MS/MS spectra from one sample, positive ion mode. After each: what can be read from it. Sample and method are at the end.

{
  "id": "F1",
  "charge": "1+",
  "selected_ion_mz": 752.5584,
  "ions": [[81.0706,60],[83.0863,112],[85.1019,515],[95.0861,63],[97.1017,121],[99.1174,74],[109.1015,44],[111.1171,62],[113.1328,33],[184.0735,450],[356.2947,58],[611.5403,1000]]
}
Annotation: Precursor loses C2H8NO4P to 611.5403. Peaks explained: 184.0735 C5H15NO4P+, 97.1017 C7H13+, 85.1019 C6H13+, 83.0863 C6H11+. The ion is C43H79NO7P+. Elutes at 9.5 min. CE 25.

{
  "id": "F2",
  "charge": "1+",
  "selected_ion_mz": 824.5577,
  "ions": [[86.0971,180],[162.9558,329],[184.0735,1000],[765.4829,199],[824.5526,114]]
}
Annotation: Probably PC 36:2, C44H84NO8P, as [M+K]+. This ion alone may not settle the call. Elutes at 9.6 min. CE 25.

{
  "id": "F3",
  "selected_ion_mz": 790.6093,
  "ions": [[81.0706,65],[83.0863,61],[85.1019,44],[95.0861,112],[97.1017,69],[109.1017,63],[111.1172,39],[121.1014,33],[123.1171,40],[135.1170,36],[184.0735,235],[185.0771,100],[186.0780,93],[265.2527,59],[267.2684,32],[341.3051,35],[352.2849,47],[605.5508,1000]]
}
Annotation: By mass alone: 109.1017 C8H13+, 97.1017 C7H13+, 95.0861 C7H11+, 83.0863 C6H11+, 81.0706 C6H9+. The spectrum may be mixed. Elutes at 9.5 min. CE 25.

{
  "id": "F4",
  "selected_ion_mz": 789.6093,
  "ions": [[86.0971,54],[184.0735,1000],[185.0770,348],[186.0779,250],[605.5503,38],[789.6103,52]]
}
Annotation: Best ion formula, uncertain: C43H86N2O8P+. This ion alone may not settle the call. Elutes at 9.5 min. CE 25.

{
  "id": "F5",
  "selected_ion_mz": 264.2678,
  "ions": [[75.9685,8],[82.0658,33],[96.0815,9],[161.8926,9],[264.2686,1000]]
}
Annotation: Peaks explained: 96.0815 C6H10N+, 82.0658 C5H8N+. Best ion formula, uncertain: C18H34N+. May be an in-source fragment. Elutes at 9.6 min. CE 25.

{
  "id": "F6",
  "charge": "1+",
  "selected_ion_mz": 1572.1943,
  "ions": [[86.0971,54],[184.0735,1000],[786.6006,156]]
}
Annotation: [2M+H]+ of PC 36:2, C44H84NO8P. This ion alone may not settle the call. Elutes at 9.6 min. CE 25.

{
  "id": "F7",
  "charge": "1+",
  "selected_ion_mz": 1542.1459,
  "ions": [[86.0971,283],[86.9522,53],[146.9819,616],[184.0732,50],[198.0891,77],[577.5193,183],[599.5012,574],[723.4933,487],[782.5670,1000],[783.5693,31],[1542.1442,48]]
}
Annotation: Best ion formula, uncertain: C84H164N2NaO16P2+. This ion alone may not settle the call. Much of the strong signal is not assigned to this ion. Elutes at 9.5 min. CE 25.

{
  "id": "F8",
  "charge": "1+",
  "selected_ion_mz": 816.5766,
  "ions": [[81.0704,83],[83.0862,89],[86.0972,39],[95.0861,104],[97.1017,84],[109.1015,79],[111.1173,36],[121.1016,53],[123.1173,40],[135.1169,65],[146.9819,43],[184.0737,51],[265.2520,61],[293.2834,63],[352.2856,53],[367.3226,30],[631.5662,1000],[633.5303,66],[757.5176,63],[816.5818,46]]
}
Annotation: Fragments: 135.1169 C10H15+, 109.1015 C8H13+, 97.1017 C7H13+, 95.0861 C7H11+, 83.0862 C6H11+, 81.0704 C6H9+. The ion is C44H83NO10P+. Elutes at 9.5 min. CE 25.

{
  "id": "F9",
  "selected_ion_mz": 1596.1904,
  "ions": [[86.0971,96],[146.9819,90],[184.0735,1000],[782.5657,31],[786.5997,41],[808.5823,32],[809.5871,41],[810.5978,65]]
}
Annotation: Best ion formula, uncertain: C90H169N2O16P2+. Elutes at 9.5 min. CE 25.

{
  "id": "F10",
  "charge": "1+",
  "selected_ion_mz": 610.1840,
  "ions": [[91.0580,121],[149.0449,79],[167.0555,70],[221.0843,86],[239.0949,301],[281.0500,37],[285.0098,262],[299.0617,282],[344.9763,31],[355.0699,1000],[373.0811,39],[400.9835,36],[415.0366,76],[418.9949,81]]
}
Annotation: Reads as siloxane background ion. Elutes at 9.5 min. CE 25.

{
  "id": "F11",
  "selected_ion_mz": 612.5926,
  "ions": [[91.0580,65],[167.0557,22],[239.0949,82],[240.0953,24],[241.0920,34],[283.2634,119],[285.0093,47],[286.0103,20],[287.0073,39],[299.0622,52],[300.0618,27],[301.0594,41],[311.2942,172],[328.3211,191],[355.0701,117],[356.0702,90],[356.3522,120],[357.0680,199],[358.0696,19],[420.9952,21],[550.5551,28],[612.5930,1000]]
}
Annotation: Best ion formula, uncertain: C38H78NO4+. A better scan would help confirm this. Elutes at 9.7 min. CE 25.

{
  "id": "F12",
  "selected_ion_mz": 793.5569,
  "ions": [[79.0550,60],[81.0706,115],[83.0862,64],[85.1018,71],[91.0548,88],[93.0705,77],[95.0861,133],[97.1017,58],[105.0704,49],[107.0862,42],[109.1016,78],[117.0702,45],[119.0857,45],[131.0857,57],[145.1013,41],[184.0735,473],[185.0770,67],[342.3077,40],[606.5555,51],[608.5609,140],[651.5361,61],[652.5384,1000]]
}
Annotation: The ion is C45H79NO8P+. What was isolated is the M+1 isotope of that ion. Elutes at 9.5 min. CE 25.

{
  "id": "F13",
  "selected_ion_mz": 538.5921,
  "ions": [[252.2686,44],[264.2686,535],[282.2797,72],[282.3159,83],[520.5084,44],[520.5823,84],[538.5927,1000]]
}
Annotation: Peaks explained: 520.5823 C36H74N+, 282.3159 C19H40N+. C36H76NO+; most likely C36H75NO as [M+H]+. No structure assigned. The spectrum may be mixed. Elutes at 9.6 min. CE 25.

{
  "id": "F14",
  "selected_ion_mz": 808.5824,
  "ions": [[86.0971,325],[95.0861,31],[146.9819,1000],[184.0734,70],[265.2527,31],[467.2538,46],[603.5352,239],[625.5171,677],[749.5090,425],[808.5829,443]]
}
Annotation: Fragment formulas: 603.5352 C37H72NaO4+, 146.9819 C2H5NaO4P+, 86.0971 C5H12N+. C44H84NNaO8P+; most likely C44H84NO8P as [M+Na]+. No structure assigned. Class: Glycerophospholipids. Elutes at 9.6 min. CE 25.

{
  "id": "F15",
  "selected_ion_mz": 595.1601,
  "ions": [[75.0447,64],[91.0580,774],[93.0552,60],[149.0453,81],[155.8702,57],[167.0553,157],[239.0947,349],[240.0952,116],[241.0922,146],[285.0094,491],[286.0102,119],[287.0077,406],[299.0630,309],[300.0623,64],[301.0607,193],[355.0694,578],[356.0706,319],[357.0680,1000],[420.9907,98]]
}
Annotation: By mass alone: 149.0453 C5H9O5+, 93.0552 C3H9O3+, 75.0447 C3H7O2+. Elutes at 9.5 min. CE 25.

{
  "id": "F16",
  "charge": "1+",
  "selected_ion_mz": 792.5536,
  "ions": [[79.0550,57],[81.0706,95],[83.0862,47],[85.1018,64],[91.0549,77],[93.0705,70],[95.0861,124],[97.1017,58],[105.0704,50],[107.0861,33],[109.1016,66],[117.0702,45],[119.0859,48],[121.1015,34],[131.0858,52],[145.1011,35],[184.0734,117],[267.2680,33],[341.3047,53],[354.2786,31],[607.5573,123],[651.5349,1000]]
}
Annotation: Fragments: 184.0734 C5H15NO4P+, 109.1016 C8H13+, 95.0861 C7H11+, 93.0705 C7H9+, 91.0549 C7H7+, 81.0706 C6H9+. The ion is C45H79NO8P+. Elutes at 9.5 min. CE 25.

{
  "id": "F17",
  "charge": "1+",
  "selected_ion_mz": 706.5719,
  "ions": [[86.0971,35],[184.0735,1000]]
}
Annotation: C39H81NO7P+; most likely C39H80NO7P as [M+H]+. No structure assigned. Class: Glycerophospholipids. Elutes at 9.5 min. CE 25.

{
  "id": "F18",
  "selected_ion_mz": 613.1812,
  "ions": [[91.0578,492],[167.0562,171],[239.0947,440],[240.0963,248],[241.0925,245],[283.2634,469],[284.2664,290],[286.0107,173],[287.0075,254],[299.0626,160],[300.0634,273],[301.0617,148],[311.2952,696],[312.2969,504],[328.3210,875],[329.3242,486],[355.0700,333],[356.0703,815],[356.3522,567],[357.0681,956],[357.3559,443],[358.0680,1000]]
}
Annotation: No annotation. The spectrum may be mixed. Elutes at 9.7 min. CE 25.

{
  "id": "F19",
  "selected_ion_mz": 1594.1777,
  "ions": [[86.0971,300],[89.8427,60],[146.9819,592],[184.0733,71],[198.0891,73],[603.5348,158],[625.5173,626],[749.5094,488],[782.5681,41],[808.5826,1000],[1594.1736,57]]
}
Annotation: Best ion formula, uncertain: C88H168N2NaO16P2+. This ion alone may not settle the call. Much of the strong signal is not assigned to this ion. Elutes at 9.6 min. CE 25.

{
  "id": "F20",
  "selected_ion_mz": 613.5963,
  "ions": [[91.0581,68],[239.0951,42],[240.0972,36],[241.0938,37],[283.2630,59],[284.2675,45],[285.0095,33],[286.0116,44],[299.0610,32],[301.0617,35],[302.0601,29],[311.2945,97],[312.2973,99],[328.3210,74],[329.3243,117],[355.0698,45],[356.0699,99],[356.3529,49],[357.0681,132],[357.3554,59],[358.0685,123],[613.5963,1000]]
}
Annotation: Best ion formula, uncertain: C38H78NO4+. What was isolated is the M+1 isotope of that ion. Elutes at 9.7 min. CE 25.

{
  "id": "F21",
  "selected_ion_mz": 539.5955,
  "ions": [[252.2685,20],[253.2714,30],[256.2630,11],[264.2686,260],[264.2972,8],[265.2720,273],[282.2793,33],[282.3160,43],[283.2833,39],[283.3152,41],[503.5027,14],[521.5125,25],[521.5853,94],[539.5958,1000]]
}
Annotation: The ion is C36H76NO+. What was isolated is the M+1 isotope of that ion. The spectrum may be mixed. Elutes at 9.6 min. CE 25.

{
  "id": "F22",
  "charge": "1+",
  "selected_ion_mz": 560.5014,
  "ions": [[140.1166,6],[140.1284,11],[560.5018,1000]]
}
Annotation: The ion is C34H67NNaO3+. This ion alone may not settle the call. Elutes at 9.6 min. CE 25.

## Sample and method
Acquired on: Thermo Q Exactive Orbitrap
Method: positive ion mode
Run type: pooled QC
This injection: chromatography: Reversed phase; ACQUITY UPLC CSH C18 (150 x 2.1mm,1.7um); sample source: Renal cancer cells (RCC4) Factor Value[Ion
Project: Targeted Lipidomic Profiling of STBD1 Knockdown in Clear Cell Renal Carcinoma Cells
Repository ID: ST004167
